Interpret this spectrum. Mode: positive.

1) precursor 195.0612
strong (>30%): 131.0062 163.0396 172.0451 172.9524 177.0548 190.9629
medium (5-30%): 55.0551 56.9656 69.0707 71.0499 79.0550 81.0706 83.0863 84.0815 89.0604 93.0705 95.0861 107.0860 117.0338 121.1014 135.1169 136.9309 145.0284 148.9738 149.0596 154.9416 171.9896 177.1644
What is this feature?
Small ions: 95.0861 C7H11+, 93.0705 C7H9+, 81.0706 C6H9+, 79.0550 C6H7+. Energy setting: 27.5.

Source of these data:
Study organism: Solidago canadensis
Acquired on: Q Exactive
Data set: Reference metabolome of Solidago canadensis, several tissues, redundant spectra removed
